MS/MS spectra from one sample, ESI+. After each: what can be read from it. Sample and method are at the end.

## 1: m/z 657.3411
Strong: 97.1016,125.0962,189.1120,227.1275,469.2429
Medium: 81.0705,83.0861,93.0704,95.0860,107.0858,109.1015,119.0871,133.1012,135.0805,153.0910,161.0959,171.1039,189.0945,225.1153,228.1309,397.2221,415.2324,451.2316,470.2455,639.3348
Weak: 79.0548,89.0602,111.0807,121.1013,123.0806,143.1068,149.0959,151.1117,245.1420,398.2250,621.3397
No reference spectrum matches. Formula: undetermined. By mass alone: 133.1012 C10H13+, 121.1013 C9H13+, 111.0807 C7H11O+, 109.1015 C8H13+, 107.0858 C8H11+, 97.1016 C7H13+, 95.0860 C7H11+, 93.0704 C7H9+, 89.0602 C4H9O2+, 83.0861 C6H11+, 81.0705 C6H9+, 79.0548 C6H7+. Elutes at 298 s.

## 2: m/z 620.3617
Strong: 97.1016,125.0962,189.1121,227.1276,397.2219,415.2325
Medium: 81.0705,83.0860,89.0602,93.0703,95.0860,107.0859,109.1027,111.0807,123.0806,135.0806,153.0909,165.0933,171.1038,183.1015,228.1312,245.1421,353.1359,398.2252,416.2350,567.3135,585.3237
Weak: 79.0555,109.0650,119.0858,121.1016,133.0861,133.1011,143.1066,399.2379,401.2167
Best ion formula, uncertain: C30H54NO12+. Elutes at 298 s.
Peak formulas, by exact mass: 81.0705: C6H9+; 83.0860: C6H11+; 89.0602: C4H9O2+; 93.0703: C7H9+; 95.0860: C7H11+; 97.1016: C7H13+; 107.0859: C8H11+; 109.0650: C7H9O+; 111.0807: C7H11O+; 119.0858: C9H11+; 121.1016: C9H13+; 133.0861: C6H13O3+; 133.1011: C10H13+; 135.0806: C9H11O+; 143.1066: C8H15O2+; 153.0909: C9H13O2+; 171.1038: C12H13N+•; 183.1015: C10H15O3+; 189.1121: C9H17O4+; 227.1276: C12H19O4+; 245.1421: C15H19NO2+•; 397.2219: C21H33O7+; 399.2379: C21H35O7+; 401.2167: C20H33O8+; 415.2325: C21H35O8+

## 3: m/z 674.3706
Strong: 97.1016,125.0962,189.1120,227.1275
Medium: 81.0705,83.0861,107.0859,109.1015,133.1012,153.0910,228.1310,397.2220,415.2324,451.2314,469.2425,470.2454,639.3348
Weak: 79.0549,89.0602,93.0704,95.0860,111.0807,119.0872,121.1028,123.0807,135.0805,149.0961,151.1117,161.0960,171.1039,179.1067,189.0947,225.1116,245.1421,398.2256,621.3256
Best ion formula, uncertain: C31H57NNaO13+. Another ion of the same compound would help confirm this. Elutes at 298 s.
Peak formulas, by exact mass: 79.0549: C6H7+; 81.0705: C6H9+; 83.0861: C6H11+; 89.0602: C4H9O2+; 93.0704: C7H9+; 95.0860: C7H11+; 97.1016: C7H13+; 107.0859: C8H11+; 109.1015: C8H13+; 111.0807: C7H11O+; 133.1012: C10H13+; 135.0805: C9H11O+; 149.0961: C10H13O+; 151.1117: C10H15O+; 153.0910: C9H13O2+; 161.0960: C11H13O+; 179.1067: C11H15O2+; 189.1120: C9H17O4+; 225.1116: C12H17O4+; 227.1275: C12H19O4+; 451.2314: C22H36NaO8+; 469.2425: C22H38NaO9+

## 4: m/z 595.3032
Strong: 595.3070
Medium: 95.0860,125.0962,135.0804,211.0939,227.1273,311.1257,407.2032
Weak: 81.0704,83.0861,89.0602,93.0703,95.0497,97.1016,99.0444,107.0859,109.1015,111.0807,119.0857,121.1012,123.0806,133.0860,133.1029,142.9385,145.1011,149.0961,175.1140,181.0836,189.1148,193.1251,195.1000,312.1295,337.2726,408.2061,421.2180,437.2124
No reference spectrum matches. Formula: undetermined. By mass alone: 145.1011 C11H13+, 133.0860 C6H13O3+, 121.1012 C9H13+, 119.0857 C9H11+, 111.0807 C7H11O+, 109.1015 C8H13+, 107.0859 C8H11+, 99.0444 C5H7O2+, 97.1016 C7H13+, 95.0860 C7H11+, 95.0497 C6H7O+, 93.0703 C7H9+, 89.0602 C4H9O2+, 83.0861 C6H11+, 81.0704 C6H9+. Often a marker: 133.0860 (polyethylene glycol unit), 89.0602 (polyethylene glycol unit); isomers are possible. Elutes at 299 s.

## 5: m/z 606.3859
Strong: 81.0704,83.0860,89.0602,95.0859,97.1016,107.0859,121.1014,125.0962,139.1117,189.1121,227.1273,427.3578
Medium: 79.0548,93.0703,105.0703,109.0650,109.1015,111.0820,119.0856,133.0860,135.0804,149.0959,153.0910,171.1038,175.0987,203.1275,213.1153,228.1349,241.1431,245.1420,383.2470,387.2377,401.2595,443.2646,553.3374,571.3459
Best ion formula, uncertain: C30H56NO11+. Elutes at 299 s.
Peak formulas, by exact mass: 79.0548: C6H7+; 81.0704: C6H9+; 83.0860: C6H11+; 89.0602: C4H9O2+; 93.0703: C7H9+; 95.0859: C7H11+; 97.1016: C7H13+; 105.0703: C8H9+; 107.0859: C8H11+; 109.0650: C7H9O+; 109.1015: C8H13+; 119.0856: C9H11+; 121.1014: C9H13+; 133.0860: C6H13O3+; 135.0804: C9H11O+; 139.1117: C9H15O+; 149.0959: C10H13O+; 153.0910: C9H13O2+; 171.1038: C12H13N+•; 175.0987: C11H13NO+•; 189.1121: C9H17O4+; 203.1275: C10H19O4+; 213.1153: C14H15NO+•; 227.1273: C12H19O4+; 241.1431: C13H21O4+; 245.1420: C15H19NO2+•; 387.2377: C20H35O7+; 427.3578: C29H47O2+ loss of CH9NO9; 443.2646: C23H39O8+ loss of C7H17NO3; 553.3374: C30H49O9+ loss of 2 H2O + NH3; 571.3459: C30H51O10+ loss of H2O + NH3

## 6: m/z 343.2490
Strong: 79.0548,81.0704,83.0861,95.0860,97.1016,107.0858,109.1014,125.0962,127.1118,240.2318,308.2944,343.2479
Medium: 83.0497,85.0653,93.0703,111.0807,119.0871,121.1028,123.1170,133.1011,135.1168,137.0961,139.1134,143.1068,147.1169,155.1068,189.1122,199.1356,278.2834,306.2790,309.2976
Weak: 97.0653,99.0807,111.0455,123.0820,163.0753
Ion formula C19H35O5+; adduct and structure open. Elutes at 299 s.
Peak formulas, by exact mass: 79.0548: C6H7+; 81.0704: C6H9+; 83.0497: C5H7O+; 83.0861: C6H11+; 85.0653: C5H9O+; 93.0703: C7H9+; 95.0860: C7H11+; 97.0653: C6H9O+; 97.1016: C7H13+; 99.0807: C6H11O+; 107.0858: C8H11+; 109.1014: C8H13+; 111.0807: C7H11O+; 123.1170: C9H15+; 127.1118: C8H15O+; 133.1011: C10H13+; 135.1168: C10H15+; 137.0961: C9H13O+; 143.1068: C8H15O2+; 147.1169: C11H15+ loss of C8H20O5; 155.1068: C9H15O2+ loss of C10H20O3; 163.0753: C10H11O2+ loss of C9H24O3; 189.1122: C9H17O4+ loss of C10H18O; 343.2479: precursor

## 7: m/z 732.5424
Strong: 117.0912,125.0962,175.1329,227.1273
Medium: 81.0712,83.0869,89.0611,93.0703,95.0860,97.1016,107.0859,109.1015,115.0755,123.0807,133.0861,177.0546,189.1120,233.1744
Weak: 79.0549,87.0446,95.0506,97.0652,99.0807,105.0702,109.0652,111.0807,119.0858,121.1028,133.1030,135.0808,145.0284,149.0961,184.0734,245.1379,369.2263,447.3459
[M+NH4]+ of C36H74O13; best candidate, uncertain: PPG (12), CC(O)COC(C)COC(C)COC(C)COC(C)COC(C)COC(C)COC(C)COC(C)COC(C)COC(C)COC(C)CO. Likely class: Organooxygen compounds. A better scan would help confirm this. Elutes at 300 s.
Peak formulas, by exact mass: 79.0549: C6H7+; 87.0446: C4H7O2+; 93.0703: C7H9+; 95.0860: C7H11+; 97.0652: C6H9O+; 97.1016: C7H13+; 99.0807: C6H11O+; 105.0702: C8H9+; 107.0859: C8H11+; 109.0652: C7H9O+; 109.1015: C8H13+; 111.0807: C7H11O+; 115.0755: C6H11O2+; 117.0912: C6H13O2+; 119.0858: C9H11+; 133.0861: C6H13O3+; 135.0808: C9H11O+; 145.0284: C9H5O2+; 149.0961: C10H13O+; 175.1329: C9H19O3+; 177.0546: C10H9O3+; 189.1120: C9H17O4+; 227.1273: C12H19O4+; 233.1744: C12H25O4+; 245.1379: C12H21O5+; 369.2263: C20H33O6+
Candidates for C36H74O13 [M+NH4]+, with the chance of each: 58% PPG (12), CC(O)COC(C)COC(C)COC(C)COC(C)COC(C)COC(C)COC(C)COC(C)COC(C)COC(C)COC(C)CO; 4% OCCCOCCCOCCCOCCCOCCCOCCCOCCCOCCCOCCCOCCCOCCCOCCCO; 38% something else

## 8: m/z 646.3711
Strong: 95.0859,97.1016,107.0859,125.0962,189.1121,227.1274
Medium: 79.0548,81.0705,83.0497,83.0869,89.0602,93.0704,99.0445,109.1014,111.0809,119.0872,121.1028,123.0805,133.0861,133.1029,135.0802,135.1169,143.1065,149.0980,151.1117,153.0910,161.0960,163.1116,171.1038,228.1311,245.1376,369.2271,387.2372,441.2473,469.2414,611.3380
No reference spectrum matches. Formula: undetermined. By mass alone: 135.1169 C10H15+, 133.0861 C6H13O3+, 111.0809 C7H11O+, 109.1014 C8H13+, 107.0859 C8H11+, 99.0445 C5H7O2+, 97.1016 C7H13+, 95.0859 C7H11+, 93.0704 C7H9+, 89.0602 C4H9O2+, 83.0497 C5H7O+, 81.0705 C6H9+, 79.0548 C6H7+. Often a marker: 133.0861 (polyethylene glycol unit), 89.0602 (polyethylene glycol unit); isomers are possible. Elutes at 297 s.

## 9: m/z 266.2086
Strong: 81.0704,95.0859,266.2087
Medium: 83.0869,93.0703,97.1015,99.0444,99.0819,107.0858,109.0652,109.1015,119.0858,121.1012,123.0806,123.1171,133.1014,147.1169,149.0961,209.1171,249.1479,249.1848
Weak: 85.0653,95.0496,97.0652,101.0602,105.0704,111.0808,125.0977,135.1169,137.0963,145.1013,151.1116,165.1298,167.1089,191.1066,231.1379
Tentatively N-lauroylethanolamine, CCCCCCCCCCCC(=O)NCCO or a related isomer (C14H29NO2, [M+Na]+). Another ion of the same compound would help confirm this. Elutes at 298 s.
Peak formulas, by exact mass: 81.0704: C6H9+ loss of C8H20NNaO2; 85.0653: C5H9O+ loss of C9H20NNaO; 93.0703: C7H9+ loss of C7H20NNaO2; 95.0496: C6H7O+ loss of C8H22NNaO; 95.0859: C7H11+ loss of C7H18NNaO2; 97.0652: C6H9O+ loss of C8H20NNaO; 97.1015: C7H13+ loss of C7H16NNaO2; 99.0444: C5H7O2+ loss of C9H22NNa; 101.0602: C5H9O2+ loss of C9H20NNa; 105.0704: C8H9+ loss of C6H20NNaO2; 107.0858: C8H11+ loss of C6H18NNaO2; 109.0652: C7H9O+ loss of C7H20NNaO; 109.1015: C8H13+ loss of C6H16NNaO2; 111.0808: C7H11O+ loss of C7H18NNaO; 119.0858: C9H11+ loss of C5H18NNaO2; 121.1012: C9H13+ loss of C5H16NNaO2; 123.1171: C9H15+ loss of C5H14NNaO2; 133.1014: C10H13+ loss of C4H16NNaO2; 135.1169: C10H15+ loss of C4H14NNaO2; 137.0963: C9H13O+ loss of C5H16NNaO; 147.1169: C11H15+ loss of C3H14NNaO2; 266.2087: precursor

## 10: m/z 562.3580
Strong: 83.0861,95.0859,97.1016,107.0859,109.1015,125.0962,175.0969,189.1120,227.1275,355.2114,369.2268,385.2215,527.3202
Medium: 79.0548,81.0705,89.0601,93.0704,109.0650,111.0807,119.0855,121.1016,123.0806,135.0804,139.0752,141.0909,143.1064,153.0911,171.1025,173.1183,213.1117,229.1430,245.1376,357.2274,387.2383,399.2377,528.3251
Best ion formula, uncertain: C28H52NO10+. Elutes at 297 s.
Peak formulas, by exact mass: 79.0548: C6H7+; 81.0705: C6H9+; 83.0861: C6H11+; 89.0601: C4H9O2+; 93.0704: C7H9+; 95.0859: C7H11+; 97.1016: C7H13+; 107.0859: C8H11+; 109.0650: C7H9O+; 109.1015: C8H13+; 111.0807: C7H11O+; 119.0855: C9H11+; 121.1016: C9H13+; 135.0804: C9H11O+; 139.0752: C8H11O2+; 141.0909: C8H13O2+; 143.1064: C8H15O2+; 153.0911: C9H13O2+; 171.1025: C9H15O3+; 173.1183: C9H17O3+; 175.0969: C8H15O4+; 189.1120: C9H17O4+; 213.1117: C11H17O4+; 227.1275: C12H19O4+; 229.1430: C12H21O4+; 245.1376: C12H21O5+; 355.2114: C19H31O6+; 357.2274: C19H33O6+; 369.2268: C20H33O6+ loss of C8H19NO4; 385.2215: C20H33O7+ loss of C8H19NO3; 387.2383: C20H35O7+ loss of C8H17NO3; 399.2377: C21H35O7+ loss of C7H17NO3; 527.3202: C28H47O9+ loss of H2O + NH3

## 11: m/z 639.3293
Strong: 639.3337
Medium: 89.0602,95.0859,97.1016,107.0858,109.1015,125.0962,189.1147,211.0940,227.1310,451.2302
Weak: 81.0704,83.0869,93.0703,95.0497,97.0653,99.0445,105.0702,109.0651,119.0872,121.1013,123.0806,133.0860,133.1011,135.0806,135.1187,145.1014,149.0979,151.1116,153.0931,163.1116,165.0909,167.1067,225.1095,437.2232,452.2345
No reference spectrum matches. Formula: undetermined. By mass alone: 145.1014 C11H13+, 135.0806 C9H11O+, 133.1011 C10H13+, 121.1013 C9H13+, 109.1015 C8H13+, 109.0651 C7H9O+, 107.0858 C8H11+, 105.0702 C8H9+, 99.0445 C5H7O2+, 97.1016 C7H13+, 97.0653 C6H9O+, 95.0859 C7H11+, 95.0497 C6H7O+, 93.0703 C7H9+, 89.0602 C4H9O2+, 81.0704 C6H9+. Often a marker: 89.0602 (polyethylene glycol unit); isomers are possible. Elutes at 299 s.

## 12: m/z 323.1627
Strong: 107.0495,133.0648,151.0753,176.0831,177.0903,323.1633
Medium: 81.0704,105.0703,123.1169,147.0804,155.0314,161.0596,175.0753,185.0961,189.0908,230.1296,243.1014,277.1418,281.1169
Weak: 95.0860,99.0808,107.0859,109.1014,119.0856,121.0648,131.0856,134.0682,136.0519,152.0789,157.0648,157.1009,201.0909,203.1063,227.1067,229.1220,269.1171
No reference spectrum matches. Candidate ion formulas, none certain: C21H23O3+ (85% of fragment height). Mass differences fit C3H6 to 281.1169. By mass alone: 157.1009 C12H13+, 131.0856 C10H11+, 123.1169 C9H15+, 119.0856 C9H11+, 109.1014 C8H13+, 107.0859 C8H11+, 107.0495 C7H7O+, 105.0703 C8H9+, 99.0808 C6H11O+, 95.0860 C7H11+, 81.0704 C6H9+. Elutes at 298 s.

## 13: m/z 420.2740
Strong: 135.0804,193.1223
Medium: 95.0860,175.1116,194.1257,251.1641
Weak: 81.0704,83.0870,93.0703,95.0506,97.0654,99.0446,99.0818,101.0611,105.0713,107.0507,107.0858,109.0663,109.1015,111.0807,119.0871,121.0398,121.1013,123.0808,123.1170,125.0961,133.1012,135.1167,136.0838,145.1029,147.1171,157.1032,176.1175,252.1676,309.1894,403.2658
Tentatively CC(O)COc1ccc(C(C)(C)c2ccc(OCC(C)OCC(C)O)cc2)cc1 or a related isomer (C24H34O5, [M+NH4]+). Likely class: Benzene and substituted derivatives. Elutes at 297 s.
Peak formulas, by exact mass: 81.0704: C6H9+; 93.0703: C7H9+; 95.0860: C7H11+; 107.0858: C8H11+; 109.1015: C8H13+; 111.0807: C7H11O+; 121.1013: C9H13+; 123.1170: C9H15+; 133.1012: C10H13+; 135.0804: C9H11O+; 135.1167: C10H15+; 147.1171: C11H15+; 175.1116: C12H15O+; 193.1223: C12H17O2+; 251.1641: C15H23O3+ loss of C9H15NO2
Candidates for C24H34O5 [M+NH4]+, with the chance of each: 39% CC(O)COc1ccc(C(C)(C)c2ccc(OCC(C)OCC(C)O)cc2)cc1; 61% something else

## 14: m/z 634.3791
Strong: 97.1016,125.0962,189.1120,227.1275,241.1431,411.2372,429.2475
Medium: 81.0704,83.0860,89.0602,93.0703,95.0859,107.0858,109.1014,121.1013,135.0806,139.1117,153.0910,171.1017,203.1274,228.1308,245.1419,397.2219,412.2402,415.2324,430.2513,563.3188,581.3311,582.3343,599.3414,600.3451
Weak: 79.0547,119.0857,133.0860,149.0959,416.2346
Best ion formula, uncertain: C31H56NO12+. Elutes at 299 s.
Peak formulas, by exact mass: 79.0547: C6H7+; 81.0704: C6H9+; 83.0860: C6H11+; 89.0602: C4H9O2+; 93.0703: C7H9+; 95.0859: C7H11+; 97.1016: C7H13+; 107.0858: C8H11+; 109.1014: C8H13+; 119.0857: C9H11+; 121.1013: C9H13+; 133.0860: C6H13O3+; 135.0806: C9H11O+; 139.1117: C9H15O+; 149.0959: C10H13O+; 153.0910: C9H13O2+; 171.1017: C9H15O3+; 189.1120: C9H17O4+; 203.1274: C10H19O4+; 227.1275: C12H19O4+; 241.1431: C13H21O4+; 245.1419: C15H19NO2+•; 397.2219: C21H33O7+; 411.2372: C22H35O7+; 415.2324: C21H35O8+; 429.2475: C22H37O8+; 581.3311: C31H49O10+ loss of 2 H2O + NH3; 599.3414: C31H51O11+ loss of H2O + NH3

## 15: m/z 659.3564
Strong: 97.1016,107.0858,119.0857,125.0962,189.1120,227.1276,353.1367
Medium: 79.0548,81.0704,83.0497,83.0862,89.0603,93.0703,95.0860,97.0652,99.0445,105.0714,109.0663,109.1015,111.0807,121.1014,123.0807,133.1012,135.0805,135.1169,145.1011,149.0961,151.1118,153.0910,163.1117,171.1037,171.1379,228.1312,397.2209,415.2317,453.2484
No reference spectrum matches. Formula: undetermined. By mass alone: 145.1011 C11H13+, 135.1169 C10H15+, 133.1012 C10H13+, 121.1014 C9H13+, 119.0857 C9H11+, 111.0807 C7H11O+, 109.1015 C8H13+, 107.0858 C8H11+, 99.0445 C5H7O2+, 97.1016 C7H13+, 97.0652 C6H9O+, 95.0860 C7H11+, 93.0703 C7H9+, 89.0603 C4H9O2+, 83.0862 C6H11+, 83.0497 C5H7O+, 81.0704 C6H9+, 79.0548 C6H7+. Often a marker: 89.0603 (polyethylene glycol unit); isomers are possible. Elutes at 297 s.

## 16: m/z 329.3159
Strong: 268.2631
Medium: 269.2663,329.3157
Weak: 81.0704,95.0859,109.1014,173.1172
Likely N,N-dimethyl-3-(tetradecanoylamino)propan-1-amine oxide, CCCCCCCCCCCCCC(=O)NCCC[N+](C)(C)[O-] or a close isomer (C19H40N2O2, [M+H]+). Likely class: Fatty Acyls. Elutes at 299 s.
Peak formulas, by exact mass: 268.2631: C17H34NO+ loss of C2H7NO; 329.3157: precursor
Candidates for C19H40N2O2 [M+H]+, with the chance of each: 72% N,N-dimethyl-3-(tetradecanoylamino)propan-1-amine oxide, CCCCCCCCCCCCCC(=O)NCCC[N+](C)(C)[O-]; 28% something else

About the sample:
Organism: Homo sapiens
Instrument: Q Exactive
Preparation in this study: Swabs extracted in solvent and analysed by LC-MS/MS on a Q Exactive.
Material: skin swab
Data set: MS Group 3 through 3
